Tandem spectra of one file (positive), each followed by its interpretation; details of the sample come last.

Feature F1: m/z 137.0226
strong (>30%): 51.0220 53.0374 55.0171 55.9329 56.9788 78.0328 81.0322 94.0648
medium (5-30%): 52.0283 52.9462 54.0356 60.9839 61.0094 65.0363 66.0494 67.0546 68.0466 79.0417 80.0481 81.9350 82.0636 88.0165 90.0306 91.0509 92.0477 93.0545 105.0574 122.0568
Ion formula C7H5O3+; adduct and structure open. Much of the strong signal is not assigned to this ion. Retention time: 37 s.

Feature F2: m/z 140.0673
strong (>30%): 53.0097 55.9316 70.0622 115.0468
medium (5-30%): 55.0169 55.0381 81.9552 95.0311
Best ion formula, uncertain: C5H11NNaO2+. A better scan would help confirm this. Much of the strong signal is not assigned to this ion. Retention time: 26 s.

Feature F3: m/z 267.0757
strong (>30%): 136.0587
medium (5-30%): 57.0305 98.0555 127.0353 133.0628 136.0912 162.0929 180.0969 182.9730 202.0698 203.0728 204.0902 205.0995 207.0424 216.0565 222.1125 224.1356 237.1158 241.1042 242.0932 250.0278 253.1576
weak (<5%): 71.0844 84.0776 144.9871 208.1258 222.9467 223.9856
Best ion formula, uncertain: C10H16N2NaO3S+. A better scan would help confirm this. Retention time: 26 s.
Peak assignments: 207.0424 = C9H12NaO2S+ (CH4N2O lost) | 203.0728 = C9H15O3S+ (CHN2Na lost) | 162.0929 = C7H16NOS+ (C3NNaO2 lost) | 127.0353 = C4H8NaO3+ (C6H8N2S lost)
Chance of each structure for C10H16N2O3S [M+Na]+: Cyclo(L-Pro-OMet), C[S+]([O-])CCC1NC(=O)C2CCCN2C1=O 0.26 | not listed 0.74

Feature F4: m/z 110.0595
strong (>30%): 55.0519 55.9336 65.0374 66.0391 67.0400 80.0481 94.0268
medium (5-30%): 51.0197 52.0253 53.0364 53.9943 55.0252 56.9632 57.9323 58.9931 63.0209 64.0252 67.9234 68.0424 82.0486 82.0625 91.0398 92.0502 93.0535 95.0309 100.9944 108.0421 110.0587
Ion formula C6H8NO+; adduct and structure open. A better scan would help confirm this. Much of the strong signal is not assigned to this ion. Retention time: 27 s.

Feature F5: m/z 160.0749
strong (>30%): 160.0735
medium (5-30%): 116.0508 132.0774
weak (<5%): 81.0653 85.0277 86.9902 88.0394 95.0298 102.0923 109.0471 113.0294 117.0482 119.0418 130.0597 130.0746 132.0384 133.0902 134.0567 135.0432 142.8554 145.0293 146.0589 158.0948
Best ion formula, uncertain: C10H10NO+. A better scan would help confirm this. Retention time: 32 s.

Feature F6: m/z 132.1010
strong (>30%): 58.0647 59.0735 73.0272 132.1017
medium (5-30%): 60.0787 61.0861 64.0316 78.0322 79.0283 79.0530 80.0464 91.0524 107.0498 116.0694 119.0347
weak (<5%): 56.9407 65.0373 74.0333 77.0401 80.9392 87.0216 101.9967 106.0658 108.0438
Ion formula C6H14NO2+; adduct and structure open. A better scan would help confirm this. Retention time: 38 s.
Peak assignments: 132.1017 = C6H14NO2+ (precursor) | 116.0694 = C5H10NO2+ (CH4 lost) | 79.0530 = C6H7+ (2 H2O + NH3 lost) | 73.0272 = C3H5O2+ (C3H9N lost) | 58.0647 = C3H8N+ (C3H6O2 lost)
Chance of each structure: (2-hydroxy-3-oxopropyl)-trimethylazanium, C[N+](C)(C)CC(O)C=O as [M]+ 0.17 | Beta-alanine betaine, C[N+](C)(C)CCC(=O)[O-] as [M+H]+ 0.13 | not listed 0.70

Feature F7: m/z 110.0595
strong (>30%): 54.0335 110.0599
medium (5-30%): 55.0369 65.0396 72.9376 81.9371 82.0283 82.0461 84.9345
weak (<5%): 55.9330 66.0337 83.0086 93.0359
Likely formula C6H7NO ([M+H]+, ion C6H8NO+). A better scan would help confirm this. Retention time: 29 s.
Peak assignments: 110.0599 = C6H8NO+ (precursor) | 82.0283 = C4H4NO+ (C2H4 lost) | 66.0337 = C4H4N+ (C2H4O lost) | 65.0396 = C5H5+ (CH3NO lost) | 54.0335 = C3H4N+ (C3H4O lost)
Chance of each structure for C6H7NO [M+H]+: 4,5-dimethylpyrrol-3-one, CC1=C(C)C(=O)C=N1 0.19 | 3,6-dihydro-2H-furo[2,3-b]pyrrole, c1cc2c([nH]1)OCC2 0.05 | 2-(oxomethylidene)pentanenitrile, CCCC(=C=O)C#N 0.03 | 2-ethenyl-5-methyl-1,3-oxazole, C=Cc1ncc(C)o1 0.03 | not listed 0.70

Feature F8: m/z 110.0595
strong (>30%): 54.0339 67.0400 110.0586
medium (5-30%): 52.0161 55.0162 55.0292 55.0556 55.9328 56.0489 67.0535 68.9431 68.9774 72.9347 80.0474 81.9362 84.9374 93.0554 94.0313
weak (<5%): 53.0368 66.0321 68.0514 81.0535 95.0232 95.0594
Likely formula C6H7NO ([M+H]+, ion C6H8NO+). Retention time: 29 s.
Peak assignments: 110.0586 = C6H8NO+ (precursor) | 67.0535 = C5H7+ (HNCO lost) | 56.0489 = C3H6N+ (C3H2O lost) | 55.0556 = C4H7+ (C2HNO lost) | 55.0162 = C3H3O+ (C3H5N lost) | 54.0339 = C3H4N+ (C3H4O lost)

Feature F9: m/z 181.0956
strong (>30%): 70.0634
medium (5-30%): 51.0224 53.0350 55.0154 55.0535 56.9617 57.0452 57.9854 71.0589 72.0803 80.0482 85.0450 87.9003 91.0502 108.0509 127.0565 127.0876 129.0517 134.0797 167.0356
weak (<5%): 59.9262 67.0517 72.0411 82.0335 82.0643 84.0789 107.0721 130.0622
Ion formula C9H13N2O2+; adduct and structure open. A better scan would help confirm this. Retention time: 32 s.
Peak assignments: 127.0876 = C6H11N2O+ (C3H2O lost) | 91.0502 = C2H7N2O2+ (C7H6 lost) | 84.0789 = C5H10N+ (C4H3NO2 lost) | 82.0643 = C5H8N+ (C4H5NO2 lost) | 80.0482 = C5H6N+ (C4H7NO2 lost) | 72.0803 = C4H10N+ (C5H3NO2 lost) | 71.0589 = C3H7N2+ (C6H6O2 lost) | 70.0634 = C4H8N+ (C5H5NO2 lost) | 57.0452 = C2H5N2+ (C7H8O2 lost) | 55.0535 = C4H7+ (C5H6N2O2 lost) | 51.0224 = C4H3+ (C5H10N2O2 lost)

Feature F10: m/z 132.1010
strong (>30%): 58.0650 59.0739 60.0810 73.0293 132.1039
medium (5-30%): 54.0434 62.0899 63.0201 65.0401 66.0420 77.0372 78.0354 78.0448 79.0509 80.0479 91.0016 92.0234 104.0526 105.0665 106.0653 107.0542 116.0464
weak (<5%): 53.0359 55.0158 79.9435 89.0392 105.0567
Candidate ion formulas, none certain: C6H14NO2+ (score 0.32, explains 46%). By mass alone: 73.0293 C3H5O2+, 60.0810 C3H10N+, 58.0650 C3H8N+. Retention time: 37 s.

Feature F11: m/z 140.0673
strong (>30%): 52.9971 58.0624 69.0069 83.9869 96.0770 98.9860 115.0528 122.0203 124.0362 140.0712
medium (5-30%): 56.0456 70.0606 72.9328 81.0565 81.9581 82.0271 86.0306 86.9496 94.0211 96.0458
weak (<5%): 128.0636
Best ion formula, uncertain: C5H11NNaO2+. A better scan would help confirm this. Much of the strong signal is not assigned to this ion. Retention time: 25 s.

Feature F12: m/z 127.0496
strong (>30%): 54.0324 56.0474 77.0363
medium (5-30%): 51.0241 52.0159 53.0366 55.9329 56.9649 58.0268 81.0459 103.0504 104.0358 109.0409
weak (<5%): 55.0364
Likely formula C5H6N2O2 ([M+H]+, ion C5H7N2O2+). Retention time: 29 s.

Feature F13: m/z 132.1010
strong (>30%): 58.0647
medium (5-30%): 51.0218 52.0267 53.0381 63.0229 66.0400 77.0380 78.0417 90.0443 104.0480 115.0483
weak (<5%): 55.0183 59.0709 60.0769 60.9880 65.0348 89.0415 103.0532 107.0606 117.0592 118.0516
Ion formula C6H14NO2+; adduct and structure open. A better scan would help confirm this. Retention time: 29 s.
Peak assignments: 63.0229 = C5H3+ (CH11NO2 lost) | 58.0647 = C3H8N+ (C3H6O2 lost) | 55.0183 = C3H3O+ (C3H11NO lost) | 53.0381 = C4H5+ (C2H9NO2 lost) | 51.0218 = C4H3+ (C2H11NO2 lost)

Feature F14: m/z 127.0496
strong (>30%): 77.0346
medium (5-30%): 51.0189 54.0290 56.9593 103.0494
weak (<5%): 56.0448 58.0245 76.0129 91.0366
Best ion formula, uncertain: C5H7N2O2+. A better scan would help confirm this. Retention time: 30 s.

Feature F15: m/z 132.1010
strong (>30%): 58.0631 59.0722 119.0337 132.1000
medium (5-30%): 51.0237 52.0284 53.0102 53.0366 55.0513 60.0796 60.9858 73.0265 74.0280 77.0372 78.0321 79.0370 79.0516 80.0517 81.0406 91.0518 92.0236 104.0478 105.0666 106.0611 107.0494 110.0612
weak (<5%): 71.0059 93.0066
Ion formula C6H14NO2+; adduct and structure open. A better scan would help confirm this. Much of the strong signal is not assigned to this ion. Retention time: 28 s.

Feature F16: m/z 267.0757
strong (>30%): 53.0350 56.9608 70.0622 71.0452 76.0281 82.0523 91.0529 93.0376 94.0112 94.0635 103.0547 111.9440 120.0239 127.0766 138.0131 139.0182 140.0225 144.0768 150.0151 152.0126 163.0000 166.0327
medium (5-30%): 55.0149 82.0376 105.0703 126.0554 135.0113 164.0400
Best ion formula, uncertain: C10H16N2NaO3S+. A better scan would help confirm this. Retention time: 32 s.
Peak assignments: 166.0327 = C8H8NOS+ (C2H8NNaO2 lost) | 152.0126 = C5H7NNaOS+ (C5H9NO2 lost) | 150.0151 = C5H5NNaO3+ (C5H11NS lost) | 144.0768 = C8H11NNa+ (C2H5NO3S lost) | 135.0113 = C4H7O3S+ (C6H9N2Na lost) | 127.0766 = C7H11O2+ (C3H5N2NaOS lost) | 126.0554 = C6H8NO2+ (C4H8NNaOS lost) | 105.0703 = C8H9+ (C2H7N2NaO3S lost) | 103.0547 = C8H7+ (C2H9N2NaO3S lost) | 93.0376 = C3H9OS+ (C7H7N2NaO2 lost) | 55.0149 = CH4NaO+
Chance of each structure for C10H16N2O3S [M+Na]+: Cyclo(L-Pro-OMet), C[S+]([O-])CCC1NC(=O)C2CCCN2C1=O 0.26 | not listed 0.74

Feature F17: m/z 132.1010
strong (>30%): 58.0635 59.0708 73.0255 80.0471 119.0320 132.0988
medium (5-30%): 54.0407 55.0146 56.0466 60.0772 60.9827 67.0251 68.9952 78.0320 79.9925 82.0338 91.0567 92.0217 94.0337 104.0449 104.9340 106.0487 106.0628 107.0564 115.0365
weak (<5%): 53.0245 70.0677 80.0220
By mass alone: 58.0635 C3H8N+. Retention time: 26 s.

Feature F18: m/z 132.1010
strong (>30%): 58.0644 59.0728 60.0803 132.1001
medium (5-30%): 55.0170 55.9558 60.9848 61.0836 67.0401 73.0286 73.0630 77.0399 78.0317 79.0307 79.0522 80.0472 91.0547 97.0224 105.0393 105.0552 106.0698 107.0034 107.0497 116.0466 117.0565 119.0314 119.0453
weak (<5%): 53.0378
Ion formula C6H14NO2+; adduct and structure open. A better scan would help confirm this. Retention time: 29 s.
Peak assignments: 132.1001 = C6H14NO2+ (precursor) | 73.0630 = C4H9O+ (C2H5NO lost) | 73.0286 = C3H5O2+ (C3H9N lost) | 60.0803 = C3H10N+ (C3H4O2 lost) | 58.0644 = C3H8N+ (C3H6O2 lost) | 55.0170 = C3H3O+ (C3H11NO lost) | 53.0378 = C4H5+ (C2H9NO2 lost)
Chance of each structure: (2-hydroxy-3-oxopropyl)-trimethylazanium, C[N+](C)(C)CC(O)C=O as [M]+ 0.17 | Beta-alanine betaine, C[N+](C)(C)CCC(=O)[O-] as [M+H]+ 0.13 | not listed 0.70

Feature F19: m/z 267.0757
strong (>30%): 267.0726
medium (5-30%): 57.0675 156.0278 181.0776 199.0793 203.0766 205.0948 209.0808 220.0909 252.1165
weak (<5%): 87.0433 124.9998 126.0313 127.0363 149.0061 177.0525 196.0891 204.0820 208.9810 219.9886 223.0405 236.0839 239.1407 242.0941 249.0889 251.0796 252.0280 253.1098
Precursor loses C3H2O3 to 181.0776. By mass alone: 87.0433 C4H7O2+. Retention time: 32 s.

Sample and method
Source: Antarctic bacteria
Mass spectrometer: Agilent QTOF
Treatment: untreated control
Medium: IMA
Study: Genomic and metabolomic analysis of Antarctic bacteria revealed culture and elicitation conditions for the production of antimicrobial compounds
